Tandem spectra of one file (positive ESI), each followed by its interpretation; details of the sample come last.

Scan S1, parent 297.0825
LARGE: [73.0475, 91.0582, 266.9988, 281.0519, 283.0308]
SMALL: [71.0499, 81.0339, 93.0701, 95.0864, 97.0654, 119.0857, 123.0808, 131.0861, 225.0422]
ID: Probably not a sample metabolite as such: iron adduct ion, FeC10H25O4S+. Retention time: 237 s.

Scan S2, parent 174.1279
LARGE: [132.0809 [C9H10N+ (C3H6 lost)], 174.1278 [C12H16N+ precursor]]
SMALL: [57.0706 [C4H9+], 72.9377, 88.0221, 89.9642, 90.9481, 107.9510, 117.9588, 118.0652 [C8H8N+ (C4H8 lost)], 135.9692, 145.0891 [C10H11N+•], 158.0966 [C11H12N+ (CH4 lost)], 159.1041 [C11H13N+•]]
ID: Tentatively 2,2,4-Trimethyl-1,2-dihydroquinoline, CC1=CC(C)(C)Nc2ccccc21 (C12H15N, [M+H]+). Retention time: 237 s.
Ranked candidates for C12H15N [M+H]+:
- 2,2,4-Trimethyl-1,2-dihydroquinoline, CC1=CC(C)(C)Nc2ccccc21, p=64%
- 3-tert-butyl-1H-indole, CC(C)(C)c1c[nH]c2ccccc12, p=6%
- 2-tert-butyl-3H-indole, CC(C)(C)C1=Nc2ccccc2C1, p=4%
- not listed, p=26%

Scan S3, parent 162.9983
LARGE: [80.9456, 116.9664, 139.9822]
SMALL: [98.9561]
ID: Reads as inorganic or metal-containing ion. Retention time: 239 s.

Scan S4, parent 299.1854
LARGE: [69.0340 [C4H5O+], 71.0498 [C4H7O+], 81.0703 [C6H9+], 83.0495 [C5H7O+], 85.0653 [C5H9O+], 93.0704 [C7H9+], 95.0857 [C7H11+], 97.0649 [C6H9O+], 107.0855 [C8H11+], 119.0855 [C9H11+], 131.0853 [C10H11+], 218.1694, 283.0309, 285.0275]
ID: Ion C16H27O5+, likely [M+H]+ of C16H26O5; structure open. Retention time: 240 s.
Ranked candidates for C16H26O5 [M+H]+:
- Artemether, COC1OC2OC3(C)CCC4C(C)CCC(C1C)C24OO3, p=10%
- not listed, p=90%

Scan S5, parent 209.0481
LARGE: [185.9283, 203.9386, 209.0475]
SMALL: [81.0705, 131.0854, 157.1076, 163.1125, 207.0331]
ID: Reads as inorganic or metal-containing ion. Retention time: 242 s.

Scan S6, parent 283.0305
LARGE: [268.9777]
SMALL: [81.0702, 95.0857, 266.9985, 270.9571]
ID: Fragments with one fitting formula: 81.0702 C6H9+. Retention time: 242 s.

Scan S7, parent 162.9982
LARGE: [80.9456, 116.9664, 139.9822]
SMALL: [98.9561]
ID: Reads as inorganic or metal-containing ion. Retention time: 245 s.

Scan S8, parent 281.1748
LARGE: [79.0548 [C6H7+], 81.0705 [C6H9+], 83.0498 [C5H7O+], 93.0704 [C7H9+], 95.0861 [C7H11+], 105.0704 [C8H9+], 119.0857 [C9H11+], 123.0806 [C8H11O+], 131.0860 [C10H11+], 137.0963 [C9H13O+], 185.1325 [C14H17+ (C2H8O4 lost)], 245.1537 [C16H21O2+ (2 H2O lost)], 263.1641 [C16H23O3+ (H2O lost)], 266.9990]
ID: Composition C16H25O4+; not identified further. Retention time: 247 s.

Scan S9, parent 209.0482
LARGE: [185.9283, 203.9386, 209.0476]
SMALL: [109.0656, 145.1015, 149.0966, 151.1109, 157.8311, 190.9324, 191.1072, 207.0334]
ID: Reads as inorganic or metal-containing ion. Retention time: 248 s.

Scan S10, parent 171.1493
LARGE: [72.0450 [C3H6NO+ (C6H13N lost)], 83.0861 [C6H11+ (C3H8N2O lost)], 89.0714 [C3H9N2O+ (C6H10 lost)], 171.1492 [C9H19N2O+ precursor]]
SMALL: [55.0549 [C4H7+]]
ID: Ion C9H19N2O+, likely [M+H]+ of C9H18N2O; structure open. Retention time: 248 s.
Ranked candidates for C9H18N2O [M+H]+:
- 3-Cyclohexyl-1,1-dimethylurea, CN(C)C(=O)NC1CCCCC1, p=28%
- not listed, p=72%

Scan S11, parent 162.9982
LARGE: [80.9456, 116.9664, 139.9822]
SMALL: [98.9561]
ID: Reads as inorganic or metal-containing ion. Retention time: 251 s.

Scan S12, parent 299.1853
LARGE: [67.0547 [C5H7+], 79.0548 [C6H7+], 81.0705 [C6H9+], 85.0653 [C5H9O+], 93.0704 [C7H9+], 95.0861 [C7H11+], 97.0653 [C6H9O+], 107.0857 [C8H11+], 111.0809 [C7H11O+], 119.0857 [C9H11+], 123.0808 [C8H11O+], 133.1013 [C10H13+], 137.0961 [C9H13O+], 245.1540 [C16H21O2+ (3 H2O lost)]]
ID: Ion C16H27O5+, likely [M+H]+ of C16H26O5; structure open. Retention time: 252 s.
Ranked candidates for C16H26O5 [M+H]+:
- Artemether, COC1OC2OC3(C)CCC4C(C)CCC(C1C)C24OO3, p=11%
- not listed, p=89%

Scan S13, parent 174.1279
LARGE: [132.0810 [C9H10N+ (C3H6 lost)], 174.1279 [C12H16N+ precursor]]
SMALL: [57.0706 [C4H9+], 73.9693, 89.9642, 107.9748, 114.0551, 117.9587, 118.0655 [C8H8N+ (C4H8 lost)], 118.9675, 135.9691, 145.0889 [C10H11N+•], 158.0966 [C11H12N+ (CH4 lost)], 159.1045 [C11H13N+•]]
ID: Tentatively 2,2,4-Trimethyl-1,2-dihydroquinoline, CC1=CC(C)(C)Nc2ccccc21 (C12H15N, [M+H]+). Retention time: 252 s.
Ranked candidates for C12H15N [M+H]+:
- 2,2,4-Trimethyl-1,2-dihydroquinoline, CC1=CC(C)(C)Nc2ccccc21, p=65%
- 3-tert-butyl-1H-indole, CC(C)(C)c1c[nH]c2ccccc12, p=6%
- 2-tert-butyl-3H-indole, CC(C)(C)C1=Nc2ccccc2C1, p=4%
- not listed, p=25%

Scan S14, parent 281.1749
LARGE: [69.0342 [C4H5O+], 73.0475, 81.0704 [C6H9+], 93.0703 [C7H9+], 95.0859 [C7H11+], 105.0704 [C8H9+], 107.0860 [C8H11+], 119.0859 [C9H11+], 123.0806 [C8H11O+], 131.0855 [C10H11+], 133.1012 [C10H13+], 161.0964 [C11H13O+], 263.1637, 266.9986]
ID: Composition C16H25O4+; not identified further. Retention time: 253 s.

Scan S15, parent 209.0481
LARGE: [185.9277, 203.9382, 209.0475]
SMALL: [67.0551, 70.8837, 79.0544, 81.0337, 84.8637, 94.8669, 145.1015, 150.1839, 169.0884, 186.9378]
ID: Reads as inorganic or metal-containing ion. A better scan would help confirm this. Retention time: 254 s.

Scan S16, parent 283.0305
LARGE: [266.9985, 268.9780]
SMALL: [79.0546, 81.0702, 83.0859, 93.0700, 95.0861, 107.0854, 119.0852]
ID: Fragments with one fitting formula: 81.0702 C6H9+, 79.0546 C6H7+. Retention time: 254 s.

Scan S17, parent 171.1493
LARGE: [72.0450 [C3H6NO+ (C6H13N lost)], 83.0861 [C6H11+ (C3H8N2O lost)], 89.0715 [C3H9N2O+ (C6H10 lost)], 171.1494 [C9H19N2O+ precursor]]
SMALL: [55.0550 [C4H7+]]
ID: Ion C9H19N2O+, likely [M+H]+ of C9H18N2O; structure open. Retention time: 254 s.
Ranked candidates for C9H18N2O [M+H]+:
- 3-Cyclohexyl-1,1-dimethylurea, CN(C)C(=O)NC1CCCCC1, p=28%
- not listed, p=72%

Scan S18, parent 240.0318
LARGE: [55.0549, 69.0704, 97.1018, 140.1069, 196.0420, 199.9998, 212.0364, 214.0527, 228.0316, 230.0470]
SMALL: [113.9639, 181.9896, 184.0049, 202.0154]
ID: Probably not a sample metabolite as such: iron adduct ion, FeC10H13N2Na+. Retention time: 255 s.

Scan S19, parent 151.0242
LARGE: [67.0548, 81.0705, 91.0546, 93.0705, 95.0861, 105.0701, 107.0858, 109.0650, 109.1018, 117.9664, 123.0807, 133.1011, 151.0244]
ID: Best ion formula, uncertain: C4H7O6+. May be an in-source fragment. Much of the strong signal is not assigned to this ion. Retention time: 256 s.

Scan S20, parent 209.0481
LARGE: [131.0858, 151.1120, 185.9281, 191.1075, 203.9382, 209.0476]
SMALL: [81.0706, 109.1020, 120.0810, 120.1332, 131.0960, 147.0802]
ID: Reads as inorganic or metal-containing ion. A better scan would help confirm this. Retention time: 259 s.

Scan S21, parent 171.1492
LARGE: [72.0450 [C3H6NO+ (C6H13N lost)], 83.0861 [C6H11+ (C3H8N2O lost)], 89.0714 [C3H9N2O+ (C6H10 lost)], 171.1493 [C9H19N2O+ precursor]]
SMALL: [55.0550 [C4H7+]]
ID: Ion C9H19N2O+, likely [M+H]+ of C9H18N2O; structure open. Retention time: 260 s.
Ranked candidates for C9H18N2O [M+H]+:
- 3-Cyclohexyl-1,1-dimethylurea, CN(C)C(=O)NC1CCCCC1, p=28%
- not listed, p=72%

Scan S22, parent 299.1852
LARGE: [69.0342 [C4H5O+], 71.0496 [C4H7O+], 79.0547 [C6H7+], 81.0703 [C6H9+], 83.0495 [C5H7O+], 85.0654 [C5H9O+], 93.0702 [C7H9+], 95.0861 [C7H11+], 107.0856 [C8H11+], 119.0860 [C9H11+], 121.1008 [C9H13+], 123.0803 [C8H11O+], 133.1010 [C10H13+], 263.1634]
ID: Ion C16H27O5+, likely [M+H]+ of C16H26O5; structure open. Retention time: 263 s.
Ranked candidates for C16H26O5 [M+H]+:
- Artemether, COC1OC2OC3(C)CCC4C(C)CCC(C1C)C24OO3, p=11%
- not listed, p=89%

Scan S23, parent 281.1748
LARGE: [69.0341 [C4H5O+], 73.0474, 79.0549 [C6H7+], 81.0704 [C6H9+], 83.0496 [C5H7O+], 93.0703 [C7H9+], 95.0859 [C7H11+], 105.0703 [C8H9+], 119.0858 [C9H11+], 121.1014 [C9H13+], 123.0804 [C8H11O+], 133.1012 [C10H13+], 245.1529, 266.9992]
ID: Composition C16H25O4+; not identified further. Retention time: 264 s.

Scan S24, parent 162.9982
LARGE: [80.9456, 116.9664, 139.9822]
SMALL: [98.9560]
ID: Reads as inorganic or metal-containing ion. Retention time: 265 s.

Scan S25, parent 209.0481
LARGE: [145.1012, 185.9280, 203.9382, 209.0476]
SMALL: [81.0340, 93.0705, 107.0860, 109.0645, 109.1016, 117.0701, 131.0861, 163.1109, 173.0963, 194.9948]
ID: Reads as inorganic or metal-containing ion. A better scan would help confirm this. Retention time: 265 s.

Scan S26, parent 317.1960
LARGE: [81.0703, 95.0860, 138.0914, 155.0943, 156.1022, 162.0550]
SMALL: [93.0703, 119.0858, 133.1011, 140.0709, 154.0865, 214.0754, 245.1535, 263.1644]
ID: Composition C16H29O6+; not identified further. Another ion of the same compound would help confirm this. Much of the strong signal is not assigned to this ion. Retention time: 266 s.

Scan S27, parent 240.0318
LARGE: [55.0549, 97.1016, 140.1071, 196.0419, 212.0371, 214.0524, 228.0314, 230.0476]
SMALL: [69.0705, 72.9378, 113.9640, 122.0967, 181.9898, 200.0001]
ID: Probably not a sample metabolite as such: iron adduct ion, FeC10H13N2Na+. Retention time: 266 s.

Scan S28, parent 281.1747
LARGE: [69.0342 [C4H5O+], 73.0475, 79.0548 [C6H7+], 81.0704 [C6H9+], 93.0704 [C7H9+], 95.0860 [C7H11+], 105.0702 [C8H9+], 107.0858 [C8H11+], 109.0651 [C7H9O+], 111.0442 [C6H7O2+], 119.0858 [C9H11+], 123.0806 [C8H11O+], 133.1011 [C10H13+], 266.9991]
ID: Composition C16H25O4+; not identified further. Retention time: 270 s.

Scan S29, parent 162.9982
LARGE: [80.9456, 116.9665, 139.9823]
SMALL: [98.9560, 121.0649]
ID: Reads as inorganic or metal-containing ion. Retention time: 271 s.

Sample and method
Species: Nostoc sp. PCC 7120
Mass spectrometer: Q Exactive HF
Study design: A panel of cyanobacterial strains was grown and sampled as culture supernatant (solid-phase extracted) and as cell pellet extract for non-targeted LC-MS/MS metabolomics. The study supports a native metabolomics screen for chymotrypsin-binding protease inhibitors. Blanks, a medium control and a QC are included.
Run details: extract: solid-phase extraction of supernatant; method: C18 reverse phase, positive ESI, Q Exactive HF; material: culture supernatant (SPE)
Dataset: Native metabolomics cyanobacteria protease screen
